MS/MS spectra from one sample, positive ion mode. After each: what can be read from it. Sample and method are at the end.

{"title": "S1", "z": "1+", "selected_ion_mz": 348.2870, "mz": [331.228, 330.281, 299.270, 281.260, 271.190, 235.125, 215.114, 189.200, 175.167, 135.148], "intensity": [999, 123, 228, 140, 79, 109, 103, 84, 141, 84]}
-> Ion formula probably C22H38NO2+. Some main peaks are unassigned, so the spectrum may be mixed. Observed at 1775 s.

{"title": "S2", "z": "1+", "selected_ion_mz": 210.1948, "mz": [210.195, 193.169, 164.106, 153.138, 150.090, 149.119, 148.111, 138.127, 113.107, 98.096], "intensity": [324, 179, 78, 999, 124, 113, 71, 471, 92, 228], "ion": ["C12H24N3+ precursor", "C12H21N2+ (NH3 lost)", "", "C9H17N2+ (C3H7N lost)", "", "C10H15N+•", "", "C9H16N+ (C3H8N2 lost)", "C6H13N2+ (C6H11N lost)", "C6H12N+"]}
-> Likely formula C12H23N3 ([M+H]+, ion C12H24N3+). Estimated probability 0.85. Observed at 1759 s.

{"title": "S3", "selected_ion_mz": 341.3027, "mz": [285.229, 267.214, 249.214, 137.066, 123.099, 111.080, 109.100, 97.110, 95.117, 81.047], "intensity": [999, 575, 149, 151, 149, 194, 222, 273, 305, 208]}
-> Ion formula probably C21H41O3+. This scan alone may not settle the call. Some main peaks are unassigned, so the spectrum may be mixed. Observed at 1789 s.

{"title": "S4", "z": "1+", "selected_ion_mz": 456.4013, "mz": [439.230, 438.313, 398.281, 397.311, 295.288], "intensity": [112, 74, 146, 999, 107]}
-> The ion is C27H54NO4+. This scan alone may not settle the call. Some main peaks are unassigned, so the spectrum may be mixed. Observed at 1776 s.

{"title": "S5", "z": "1+", "selected_ion_mz": 852.5324, "mz": [834.437, 793.574, 667.539, 649.509], "intensity": [159, 44, 999, 172], "ion": ["", "", "C40H76O5P+", ""]}
-> Ion formula probably C46H79NO11P+. This scan alone may not settle the call. Estimated probability 0.83. Observed at 1763 s.

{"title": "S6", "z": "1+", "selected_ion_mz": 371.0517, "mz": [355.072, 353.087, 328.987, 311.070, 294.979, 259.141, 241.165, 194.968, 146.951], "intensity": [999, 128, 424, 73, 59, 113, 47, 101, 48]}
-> Likely metal adduct ion. This scan alone may not settle the call. Estimated probability 0.74. Observed at 1754 s.

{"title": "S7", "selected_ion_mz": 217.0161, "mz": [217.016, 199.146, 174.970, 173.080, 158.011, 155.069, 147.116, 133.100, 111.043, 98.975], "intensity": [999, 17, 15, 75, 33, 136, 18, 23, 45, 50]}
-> Mass differences fit C3H6 to 174.970. Observed at 1810 s.

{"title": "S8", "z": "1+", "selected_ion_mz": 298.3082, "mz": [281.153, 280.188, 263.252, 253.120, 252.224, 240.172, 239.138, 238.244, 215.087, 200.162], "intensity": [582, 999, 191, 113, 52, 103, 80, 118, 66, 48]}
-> Ion formula probably C19H40NO+. Some main peaks are unassigned, so the spectrum may be mixed. Observed at 1797 s.

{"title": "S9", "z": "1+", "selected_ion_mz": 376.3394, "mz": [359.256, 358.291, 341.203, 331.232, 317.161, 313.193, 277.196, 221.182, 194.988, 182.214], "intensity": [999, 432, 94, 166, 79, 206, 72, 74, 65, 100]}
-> Ion formula probably C21H46NO4+. This scan alone may not settle the call. Some main peaks are unassigned, so the spectrum may be mixed. Observed at 1792 s.

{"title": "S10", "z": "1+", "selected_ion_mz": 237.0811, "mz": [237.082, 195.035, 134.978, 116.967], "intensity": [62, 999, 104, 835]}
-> Probably not a sample metabolite as such: calcium adduct ion, CaC8H21O3S+. Estimated probability 0.93. Observed at 1766 s.

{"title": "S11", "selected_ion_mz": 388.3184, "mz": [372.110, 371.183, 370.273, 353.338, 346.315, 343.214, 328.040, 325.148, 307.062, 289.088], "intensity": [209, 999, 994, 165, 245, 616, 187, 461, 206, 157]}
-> Ion formula probably C25H42NO2+. Some main peaks are unassigned, so the spectrum may be mixed. Observed at 1784 s.

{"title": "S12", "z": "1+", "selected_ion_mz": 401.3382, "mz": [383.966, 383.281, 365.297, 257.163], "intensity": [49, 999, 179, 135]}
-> The ion is C27H45O2+. This scan alone may not settle the call. Some main peaks are unassigned, so the spectrum may be mixed. Observed at 1795 s.

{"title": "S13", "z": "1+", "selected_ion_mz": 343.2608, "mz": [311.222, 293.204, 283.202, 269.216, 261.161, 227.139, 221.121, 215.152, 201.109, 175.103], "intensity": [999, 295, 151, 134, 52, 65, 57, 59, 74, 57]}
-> The ion is C23H35O2+. This scan alone may not settle the call. Some main peaks are unassigned, so the spectrum may be mixed. Observed at 1783 s.

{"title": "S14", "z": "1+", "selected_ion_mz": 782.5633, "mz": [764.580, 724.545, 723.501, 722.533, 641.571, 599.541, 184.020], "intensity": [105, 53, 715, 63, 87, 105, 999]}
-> Ion formula probably C44H81NO8P+. Observed at 1786 s.

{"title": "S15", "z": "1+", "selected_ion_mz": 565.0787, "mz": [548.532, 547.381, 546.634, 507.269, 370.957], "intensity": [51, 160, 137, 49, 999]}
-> Ion formula probably C16H27N2O16P2+. Observed at 1748 s.

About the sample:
Species: Mus musculus
Material: lung
Method: LC-MS/MS lipidomics, HSS T3 column, Velos Orbitrap, positive mode
Strain: C57BL/6J
Title: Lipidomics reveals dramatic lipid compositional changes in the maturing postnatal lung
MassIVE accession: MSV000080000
